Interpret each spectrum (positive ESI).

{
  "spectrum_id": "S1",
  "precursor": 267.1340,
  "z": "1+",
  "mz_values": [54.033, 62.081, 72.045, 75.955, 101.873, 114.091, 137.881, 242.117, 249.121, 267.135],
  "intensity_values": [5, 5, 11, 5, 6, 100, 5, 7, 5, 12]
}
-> Tentative composition C13H19N2O4+. Another ion of the same compound would help confirm this. (p = 0.63). Retention 5.7 min.
Fragment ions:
m/z 54.033 C3H4N+
m/z 72.045 C3H6NO+
m/z 114.091 C6H12NO+
m/z 267.135 C13H19N2O4+ (precursor)

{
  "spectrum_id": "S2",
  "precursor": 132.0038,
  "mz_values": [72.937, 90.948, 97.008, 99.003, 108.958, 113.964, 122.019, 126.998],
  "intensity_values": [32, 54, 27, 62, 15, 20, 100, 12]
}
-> Likely inorganic or metal-containing ion. (p = 0.80). Retention 6.7 min.

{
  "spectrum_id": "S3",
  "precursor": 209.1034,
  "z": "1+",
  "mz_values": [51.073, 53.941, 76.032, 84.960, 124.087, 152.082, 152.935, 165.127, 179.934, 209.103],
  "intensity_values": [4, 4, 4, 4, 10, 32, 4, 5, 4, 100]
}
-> C9H13N4O2+; most likely C9H12N4O2 as [M+H]+. No structure assigned. This spectrum alone may not be enough to confirm it. (p = 0.70). Retention 8.0 min.
Candidates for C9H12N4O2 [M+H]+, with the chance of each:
8-methylcaffeine, Cc1nc2c(c(=O)n(C)c(=O)n2C)n1C 33%
other 67%
Fragment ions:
m/z 124.087 C6H10N3+ loss of C3H3NO2
m/z 152.082 C7H10N3O+ loss of C2H3NO
m/z 209.103 C9H13N4O2+ (precursor)

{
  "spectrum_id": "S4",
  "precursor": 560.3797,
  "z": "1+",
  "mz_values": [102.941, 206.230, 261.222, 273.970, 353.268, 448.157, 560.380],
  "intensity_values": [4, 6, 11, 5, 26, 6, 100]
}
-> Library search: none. Formula candidates: C29H54NO9+ (48% of fragment height). Retention 18.0 min.

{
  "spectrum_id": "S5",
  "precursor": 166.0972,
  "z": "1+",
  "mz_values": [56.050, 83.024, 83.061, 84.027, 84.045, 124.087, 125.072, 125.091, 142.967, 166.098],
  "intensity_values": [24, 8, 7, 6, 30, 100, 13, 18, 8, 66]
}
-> Tentative composition C8H12N3O+. A better scan would help confirm this. (p = 0.77). Retention 21.7 min.
Candidates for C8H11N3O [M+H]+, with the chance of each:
N-(2,5-dimethylpyrimidin-4-yl)acetamide, CC(=O)Nc1nc(C)ncc1C (in silico) 6%
CC(=O)Nc1cnc(C)nc1C (in silico) 3%
CC(=O)Nc1nc(C)cnc1C (in silico) 3%
other 88%
Fragment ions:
m/z 56.050 C3H6N+
m/z 83.024 C3H3N2O+ loss of C5H9N
m/z 83.061 C4H7N2+ loss of C4H5NO
m/z 84.045 C4H6NO+ loss of C4H6N2
m/z 124.087 C6H10N3+ loss of C2H2O
m/z 125.072 C6H9N2O+ loss of C2H3N
m/z 166.098 C8H12N3O+ (precursor)

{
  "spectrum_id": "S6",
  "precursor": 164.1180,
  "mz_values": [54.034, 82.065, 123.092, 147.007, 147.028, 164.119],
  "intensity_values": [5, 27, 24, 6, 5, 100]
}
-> Tentative composition C9H14N3+. (p = 0.64). Retention 22.0 min.
Fragment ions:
m/z 54.034 C3H4N+
m/z 82.065 C5H8N+ loss of C4H6N2
m/z 123.092 C7H11N2+ loss of C2H3N
m/z 164.119 C9H14N3+ (precursor)

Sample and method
Species: Camellia sinensis
Acquired on: Thermo Q-Exactive Focus
Preparation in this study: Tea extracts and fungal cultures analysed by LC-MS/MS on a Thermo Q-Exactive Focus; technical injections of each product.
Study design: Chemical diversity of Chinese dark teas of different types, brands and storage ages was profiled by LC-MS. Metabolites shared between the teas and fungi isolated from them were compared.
Sample metadata: time: 1 years storage; treatment: Kangzhuan brick tea; material: dark tea leaves; factory: Sichuan Ya 'an Tea Factory Co. Ltd
Dataset: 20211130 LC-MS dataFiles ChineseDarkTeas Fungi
